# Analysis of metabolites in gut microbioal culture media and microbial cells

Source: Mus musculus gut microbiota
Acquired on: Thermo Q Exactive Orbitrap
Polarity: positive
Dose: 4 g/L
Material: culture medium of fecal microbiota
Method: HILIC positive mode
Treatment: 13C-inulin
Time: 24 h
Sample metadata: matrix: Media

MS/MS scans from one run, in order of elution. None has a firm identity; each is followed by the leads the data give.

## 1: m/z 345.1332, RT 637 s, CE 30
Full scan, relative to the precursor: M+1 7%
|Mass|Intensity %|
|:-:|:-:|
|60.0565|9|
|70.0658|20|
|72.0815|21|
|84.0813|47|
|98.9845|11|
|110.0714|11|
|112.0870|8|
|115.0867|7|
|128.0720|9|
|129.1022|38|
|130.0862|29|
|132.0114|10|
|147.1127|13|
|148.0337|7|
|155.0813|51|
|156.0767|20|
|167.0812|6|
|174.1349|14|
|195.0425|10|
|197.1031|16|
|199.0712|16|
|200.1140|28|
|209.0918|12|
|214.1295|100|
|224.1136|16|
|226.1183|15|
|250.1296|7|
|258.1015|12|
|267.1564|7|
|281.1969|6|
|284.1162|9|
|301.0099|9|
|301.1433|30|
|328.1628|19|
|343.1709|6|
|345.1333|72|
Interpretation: Neutral losses: CO2 to 301.1433. By mass alone: 174.1349 C6H16N5O+, 156.0767 C6H10N3O2+, 147.1127 C6H15N2O2+, 130.0862 C6H12NO2+, 129.1022 C6H13N2O+, 115.0867 C5H11N2O+, 112.0870 C5H10N3+, 110.0714 C5H8N3+, 84.0813 C5H10N+, 72.0815 C4H10N+, 70.0658 C4H8N+. Commonly read as 84.0813 (lysine or pipecolate immonium), 70.0658 (proline immonium), though other structures fit. Formula candidates: C12H21N6O4S+ (96% of fragment height).

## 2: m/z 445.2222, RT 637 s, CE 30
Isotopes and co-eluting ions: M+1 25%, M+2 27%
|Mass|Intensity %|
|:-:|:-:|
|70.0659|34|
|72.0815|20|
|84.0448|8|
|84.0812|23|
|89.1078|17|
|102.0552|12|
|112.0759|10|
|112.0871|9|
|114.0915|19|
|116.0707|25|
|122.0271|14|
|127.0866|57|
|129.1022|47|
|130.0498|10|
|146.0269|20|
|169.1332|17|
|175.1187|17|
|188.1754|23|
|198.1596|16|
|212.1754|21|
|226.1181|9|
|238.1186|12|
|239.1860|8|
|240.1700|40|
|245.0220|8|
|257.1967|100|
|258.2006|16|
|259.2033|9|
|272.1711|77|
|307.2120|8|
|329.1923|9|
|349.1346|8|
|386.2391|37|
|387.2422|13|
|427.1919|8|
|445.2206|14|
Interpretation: By mass alone: 130.0498 C5H8NO3+, 129.1022 C6H13N2O+, 127.0866 C6H11N2O+, 116.0707 C5H10NO2+, 114.0915 C6H12NO+, 112.0871 C5H10N3+, 112.0759 C6H10NO+, 102.0552 C4H8NO2+, 89.1078 C4H13N2+, 84.0812 C5H10N+, 84.0448 C4H6NO+, 72.0815 C4H10N+, 70.0659 C4H8N+. Commonly read as 84.0812 (lysine or pipecolate immonium), 70.0659 (proline immonium), though other structures fit. Formula candidates: C18H33N6O5S+ (100% of fragment height).

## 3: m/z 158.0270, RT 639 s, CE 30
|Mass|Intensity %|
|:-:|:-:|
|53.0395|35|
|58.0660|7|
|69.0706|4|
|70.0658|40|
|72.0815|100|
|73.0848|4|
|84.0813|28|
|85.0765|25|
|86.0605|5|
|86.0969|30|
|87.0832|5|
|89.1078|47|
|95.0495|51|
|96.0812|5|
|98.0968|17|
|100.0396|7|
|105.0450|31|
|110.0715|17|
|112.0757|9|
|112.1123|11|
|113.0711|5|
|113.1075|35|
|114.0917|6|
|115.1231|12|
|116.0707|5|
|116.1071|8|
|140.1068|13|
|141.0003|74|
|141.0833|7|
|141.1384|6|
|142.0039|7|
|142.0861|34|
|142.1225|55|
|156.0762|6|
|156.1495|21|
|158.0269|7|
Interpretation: Ion formula C6H8NO2S+; adduct and structure open. Some main peaks are unassigned, so the spectrum may be mixed. The spectrum may be mixed.

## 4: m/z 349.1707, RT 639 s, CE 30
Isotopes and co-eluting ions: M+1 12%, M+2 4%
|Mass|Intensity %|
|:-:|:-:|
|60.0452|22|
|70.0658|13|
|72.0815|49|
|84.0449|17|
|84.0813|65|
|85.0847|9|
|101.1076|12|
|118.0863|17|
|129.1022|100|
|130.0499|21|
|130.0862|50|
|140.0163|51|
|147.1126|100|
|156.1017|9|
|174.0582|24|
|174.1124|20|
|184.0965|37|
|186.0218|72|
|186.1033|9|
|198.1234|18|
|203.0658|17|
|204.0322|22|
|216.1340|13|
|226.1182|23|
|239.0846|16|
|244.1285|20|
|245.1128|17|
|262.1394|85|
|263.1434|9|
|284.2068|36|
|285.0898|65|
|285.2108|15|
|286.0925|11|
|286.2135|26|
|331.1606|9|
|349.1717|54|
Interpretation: Tentatively Ser-Asp-Lys, NCCCCC(NC(=O)C(CC(=O)O)NC(=O)C(N)CO)C(=O)O or a related isomer (C13H24N4O7, [M+H]+).
Fragment ions: 60.0452 = C2H6NO+; 70.0658 = C4H8N+; 72.0815 = C4H10N+; 84.0449 = C4H6NO+; 84.0813 = C5H10N+; 101.1076 = C5H13N2+; 118.0863 = C5H12NO2+; 129.1022 = C6H13N2O+; 130.0499 = C5H8NO3+; 130.0862 = C6H12NO2+; 147.1126 = C6H15N2O2+; 156.1017 = C8H14NO2+; 174.1124 = C8H16NO3+; 184.0965 = C9H14NO3+; 198.1234 = C9H16N3O2+; 203.0658 = C7H11N2O5+; 216.1340 = C9H18N3O3+; 226.1182 = C10H16N3O3+; 245.1128 = C10H17N2O5+; 262.1394 = C10H20N3O5+; 331.1606 = C13H23N4O6+; 349.1717 = C13H25N4O7+ precursor
Possible structures for C13H24N4O7 [M+H]+ (probability): Ser-Asp-Lys, NCCCCC(NC(=O)C(CC(=O)O)NC(=O)C(N)CO)C(=O)O (0.20); not listed (0.80)

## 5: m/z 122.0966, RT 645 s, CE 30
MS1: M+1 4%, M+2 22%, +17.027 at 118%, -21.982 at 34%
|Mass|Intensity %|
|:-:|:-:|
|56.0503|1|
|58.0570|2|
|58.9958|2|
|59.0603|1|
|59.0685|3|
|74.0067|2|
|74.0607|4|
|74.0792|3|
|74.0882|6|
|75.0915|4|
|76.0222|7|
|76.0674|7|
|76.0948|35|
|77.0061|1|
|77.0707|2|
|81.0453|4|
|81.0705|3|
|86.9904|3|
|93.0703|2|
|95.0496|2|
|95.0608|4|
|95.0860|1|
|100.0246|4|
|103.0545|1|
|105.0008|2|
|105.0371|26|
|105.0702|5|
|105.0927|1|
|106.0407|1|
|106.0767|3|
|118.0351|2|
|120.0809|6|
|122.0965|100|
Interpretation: Tentative composition C8H12N+. This ion alone may not settle the call.

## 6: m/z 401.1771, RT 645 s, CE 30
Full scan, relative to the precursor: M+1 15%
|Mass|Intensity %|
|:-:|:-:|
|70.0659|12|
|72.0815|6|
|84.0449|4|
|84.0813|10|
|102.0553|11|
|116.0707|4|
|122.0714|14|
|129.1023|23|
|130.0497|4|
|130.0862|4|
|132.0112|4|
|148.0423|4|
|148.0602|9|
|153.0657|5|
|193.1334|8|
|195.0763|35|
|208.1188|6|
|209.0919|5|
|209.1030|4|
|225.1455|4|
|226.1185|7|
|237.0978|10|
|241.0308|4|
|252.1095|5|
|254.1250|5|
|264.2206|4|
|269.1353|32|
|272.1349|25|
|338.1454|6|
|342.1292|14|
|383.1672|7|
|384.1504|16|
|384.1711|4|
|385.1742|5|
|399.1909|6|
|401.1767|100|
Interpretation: Neutral losses: NH3 to 384.1504, H2O to 383.1672, C5H7NO3 to 272.1349, C5H8O4 to 269.1353. By mass alone: 153.0657 C7H9N2O2+, 130.0862 C6H12NO2+, 130.0497 C5H8NO3+, 129.1023 C6H13N2O+, 122.0714 C6H8N3+, 116.0707 C5H10NO2+, 102.0553 C4H8NO2+, 84.0813 C5H10N+, 84.0449 C4H6NO+, 72.0815 C4H10N+, 70.0659 C4H8N+. Commonly read as 84.0813 (lysine or pipecolate immonium), 70.0659 (proline immonium), though other structures fit. Formula candidates: C15H25N6O7+ (96% of fragment height).

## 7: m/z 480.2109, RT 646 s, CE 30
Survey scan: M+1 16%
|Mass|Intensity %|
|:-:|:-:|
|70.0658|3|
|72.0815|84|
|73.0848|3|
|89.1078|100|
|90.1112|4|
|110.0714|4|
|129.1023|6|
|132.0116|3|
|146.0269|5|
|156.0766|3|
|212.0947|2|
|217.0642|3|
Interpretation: By mass alone: 129.1023 C6H13N2O+, 89.1078 C4H13N2+, 72.0815 C4H10N+. Formula candidates: C20H39N3O4PS2+ (92% of fragment height).

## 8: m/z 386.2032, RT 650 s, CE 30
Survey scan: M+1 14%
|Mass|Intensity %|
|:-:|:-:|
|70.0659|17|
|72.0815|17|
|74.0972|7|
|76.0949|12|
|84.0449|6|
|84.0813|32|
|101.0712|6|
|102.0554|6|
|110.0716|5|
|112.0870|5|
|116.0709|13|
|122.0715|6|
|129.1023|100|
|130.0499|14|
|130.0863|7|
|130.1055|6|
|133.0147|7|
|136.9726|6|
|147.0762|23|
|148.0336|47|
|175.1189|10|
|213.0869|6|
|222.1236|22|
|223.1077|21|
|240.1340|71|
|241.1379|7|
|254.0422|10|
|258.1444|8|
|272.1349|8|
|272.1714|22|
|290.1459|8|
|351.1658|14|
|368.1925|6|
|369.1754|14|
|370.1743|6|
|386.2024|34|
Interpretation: Likely formula C16H27N5O6 ([M+H]+, ion C16H28N5O6+). Class: Polypeptides.
Fragment ions: 70.0659 = C4H8N+; 72.0815 = C4H10N+; 74.0972 = C4H12N+; 84.0449 = C4H6NO+; 84.0813 = C5H10N+; 101.0712 = C4H9N2O+; 102.0554 = C4H8NO2+; 110.0716 = C5H8N3+; 112.0870 = C5H10N3+; 116.0709 = C5H10NO2+; 122.0715 = C6H8N3+; 129.1023 = C6H13N2O+; 130.0499 = C5H8NO3+; 130.0863 = C6H12NO2+; 147.0762 = C5H11N2O3+; 175.1189 = C6H15N4O2+; 213.0869 = C9H13N2O4+; 222.1236 = C11H16N3O2+; 223.1077 = C11H15N2O3+; 240.1340 = C11H18N3O3+; 258.1444 = C11H20N3O4+; 272.1349 = C10H18N5O4+; 272.1714 = C11H22N5O3+; 290.1459 = C10H20N5O5+; 351.1658 = C16H23N4O5+; 368.1925 = C16H26N5O5+; 386.2024 = C16H28N5O6+ precursor
Possible structures (probability): NCCCCC(NC(=O)C1CCC(=O)N1)C(=O)NC(CCC(N)=O)C(=O)O as [M+H]+ (in silico) (0.19); Glu-Lys-Gln, NCCCCC(NC(=O)C(N)CCC(=O)O)C(=O)NC(CCC(N)=O)C(=O)O as [M+H-H2O]+ (0.04); not listed (0.77)
